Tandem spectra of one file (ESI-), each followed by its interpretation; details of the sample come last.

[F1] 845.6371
- dominant, above 30% of base peak: 168.0431 [C4H11NO4P-],785.6188 [C44H86N2O7P- (C2H4O2 lost)]
- intermediate, 5-30%: 78.9589 [O3P-],279.2332 [C18H31O2-],280.2367,297.2809 [C19H37O2-]
- minor, below 5%: 112.9854,122.9852,298.2836,785.7047
Annotation: A weak lead: SM 40:2;O3, C45H89N2O7P, [M+HCOO]-. Estimated probability 0.83. It comes off at 12.7 min. Collision energy 30.

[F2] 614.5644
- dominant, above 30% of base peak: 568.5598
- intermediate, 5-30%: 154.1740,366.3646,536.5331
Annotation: Reads as inorganic or metal-containing ion. Estimated probability 0.80. It comes off at 12.4 min. Collision energy 30.

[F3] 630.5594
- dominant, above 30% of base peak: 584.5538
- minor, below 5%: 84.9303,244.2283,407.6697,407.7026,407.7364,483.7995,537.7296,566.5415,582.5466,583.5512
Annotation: Reads as inorganic or metal-containing ion. Estimated probability 0.65. It comes off at 12.1 min. Collision energy 30.

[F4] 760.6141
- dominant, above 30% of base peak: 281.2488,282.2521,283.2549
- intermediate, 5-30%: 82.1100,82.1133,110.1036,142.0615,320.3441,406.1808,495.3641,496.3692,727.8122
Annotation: Composition C43H85NO7P-; not identified further. The selected precursor is its M+2 isotope peak. It comes off at 13.1 min. Collision energy 30.

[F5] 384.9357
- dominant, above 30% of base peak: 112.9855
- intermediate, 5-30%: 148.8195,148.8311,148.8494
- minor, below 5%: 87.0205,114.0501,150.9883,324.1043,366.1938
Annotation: Reads as inorganic or metal-containing ion. Estimated probability 0.80. It comes off at 12.6 min. Collision energy 30.

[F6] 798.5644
- dominant, above 30% of base peak: 281.2489 [C18H33O2-]
- intermediate, 5-30%: 253.2175 [C16H29O2-],466.3311 [C23H49NO6P-],730.5745
- minor, below 5%: 279.2332,280.2365,282.2524,283.2560,337.3121,448.3206
Annotation: Tentative composition C42H82NNaO9P-. Likely class: Glycerophospholipids. This ion alone may not settle the call. Estimated probability 0.88. It comes off at 12.5 min. Collision energy 30.

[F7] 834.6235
- dominant, above 30% of base peak: 283.2645 [C18H35O2-]
- intermediate, 5-30%: 111.8824,142.0844,168.0429 [C4H11NO4P-],255.2332 [C16H31O2-],282.2532,311.2941,406.4390,537.5554,573.7784,579.3122,740.5615 [C42H79NO7P- (C3H10O3 lost)],774.6638
Annotation: A weak lead: PC 36:0, C44H88NO8P, [M+HCOO]-. This scan alone may not settle the call. Estimated probability 0.56. It comes off at 13.9 min. Collision energy 30.

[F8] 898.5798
- dominant, above 30% of base peak: 112.9856 [C2H2NaO4-]
- intermediate, 5-30%: 173.4898
- minor, below 5%: 78.8739,80.2313,142.6201,667.6530
Annotation: Tentative composition C46H86NNaO12P-. This ion alone may not settle the call. Estimated probability 0.76. It comes off at 12.8 min. Collision energy 30.

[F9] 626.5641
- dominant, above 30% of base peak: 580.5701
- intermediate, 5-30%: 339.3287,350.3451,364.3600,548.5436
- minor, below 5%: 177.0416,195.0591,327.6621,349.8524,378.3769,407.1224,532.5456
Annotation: A weak lead: Cer 37:1;O2, C37H73NO3, [M+HCOO]-. The selected precursor is its M+2 isotope peak. Estimated probability 0.64. The spectrum may be mixed. It comes off at 12.6 min. Collision energy 30.

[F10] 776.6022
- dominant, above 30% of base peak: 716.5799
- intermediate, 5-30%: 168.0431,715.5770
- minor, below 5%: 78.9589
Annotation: Composition C42H84N2O8P-; not identified further. The selected precursor is its M+1 isotope peak. It comes off at 12.5 min. Collision energy 30.

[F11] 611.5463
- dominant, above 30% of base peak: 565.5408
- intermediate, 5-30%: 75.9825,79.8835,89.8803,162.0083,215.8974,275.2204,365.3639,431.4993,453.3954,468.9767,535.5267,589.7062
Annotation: Composition C37H72NO5-; not identified further. The selected precursor is its M+1 isotope peak. It comes off at 12.8 min. Collision energy 30.

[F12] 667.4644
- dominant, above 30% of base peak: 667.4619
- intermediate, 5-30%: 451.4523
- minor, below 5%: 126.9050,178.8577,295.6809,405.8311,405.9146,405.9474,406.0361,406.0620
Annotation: Tentative formulas, best first: C34H67O12-, score 0.17. It comes off at 11.7 min. Collision energy 30.

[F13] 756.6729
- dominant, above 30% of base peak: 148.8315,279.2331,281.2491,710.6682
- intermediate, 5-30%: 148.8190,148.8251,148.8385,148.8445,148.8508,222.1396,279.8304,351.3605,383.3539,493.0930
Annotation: Tentative formulas, best first: C45H90NO7-, score 0.87. If C45H90NO7-: fragment formulas: 710.6682 C44H88NO5-, 383.3539 C24H47O3-, 281.2491 C18H33O2-, 279.2331 C18H31O2-. Losses from the precursor: CH2O2 to 710.6682. It comes off at 13.6 min. Collision energy 30.

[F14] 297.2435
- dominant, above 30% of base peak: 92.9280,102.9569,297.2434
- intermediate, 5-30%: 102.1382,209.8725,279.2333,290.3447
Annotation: Reads as inorganic or metal-containing ion. Estimated probability 0.80. It comes off at 13.5 min. Collision energy 30.

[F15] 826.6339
- dominant, above 30% of base peak: 279.2331
- intermediate, 5-30%: 148.8341,281.2489,367.3586
- minor, below 5%: 107.0804,113.9443,148.8160,148.8217,148.8272,148.8401,148.8459,148.8516,158.8920,262.2901,335.8794,415.9352,494.3586,546.0336,564.3995,570.1255,758.6069
Annotation: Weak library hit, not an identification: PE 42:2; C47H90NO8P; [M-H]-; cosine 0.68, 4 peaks. The spectrum may be mixed. It comes off at 13.3 min. Collision energy 30.

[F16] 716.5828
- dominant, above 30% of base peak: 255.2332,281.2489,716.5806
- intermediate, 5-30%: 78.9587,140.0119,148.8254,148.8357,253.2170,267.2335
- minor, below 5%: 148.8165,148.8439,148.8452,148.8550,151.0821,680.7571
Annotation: A weak lead: PE-Cer 38:1;O2, C40H81N2O6P, [M-H]-. The selected precursor is its M+1 isotope peak. Estimated probability 0.70. The spectrum may be mixed. It comes off at 12.2 min. Collision energy 30.

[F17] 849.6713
- dominant, above 30% of base peak: 168.0431 [C4H11NO4P-],789.6489 [C44H90N2O7P- (C2H4O2 lost)]
- intermediate, 5-30%: 78.9587 [O3P-],106.9671,225.1830,279.2333 [C18H31O2-],288.1871,448.3655 [C24H50NO6-],714.6246,808.9803
- minor, below 5%: 88.8682,125.9907,248.2711,266.7353,689.8796
Annotation: Likely the lipid SM 40:0;O3 (C45H93N2O7P, [M+HCOO]-). Estimated probability 0.86. It comes off at 13.4 min. Collision energy 30.

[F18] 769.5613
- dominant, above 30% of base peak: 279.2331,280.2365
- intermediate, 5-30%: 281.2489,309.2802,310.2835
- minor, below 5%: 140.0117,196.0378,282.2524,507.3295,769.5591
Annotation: Likely the lipid PE 38:3 (C43H80NO8P, [M-H]-). The selected precursor is its M+1 isotope peak. Estimated probability 0.86. It comes off at 11.7 min. Collision energy 30.

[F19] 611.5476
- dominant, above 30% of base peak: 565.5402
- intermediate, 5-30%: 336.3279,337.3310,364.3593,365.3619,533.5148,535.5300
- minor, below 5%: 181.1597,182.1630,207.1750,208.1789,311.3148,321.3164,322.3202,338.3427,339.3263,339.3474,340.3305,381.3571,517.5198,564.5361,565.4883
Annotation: Tentative composition C37H72NO5-. The selected precursor is its M+1 isotope peak. It comes off at 12.1 min. Collision energy 30.

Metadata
Species: Helicoverpa armigera
Mass spectrometer: Thermo Fusion Tribrid Orbitrap
Preparation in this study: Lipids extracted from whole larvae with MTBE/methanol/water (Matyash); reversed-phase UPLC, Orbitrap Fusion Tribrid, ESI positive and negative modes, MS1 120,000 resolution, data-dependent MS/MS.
Sample: material: whole larvae; time: mid response (12-24 h); medium: artificial diet; treatment: artificial diet with rCanPI-7 protease inhibitor; method: negative mode
Study: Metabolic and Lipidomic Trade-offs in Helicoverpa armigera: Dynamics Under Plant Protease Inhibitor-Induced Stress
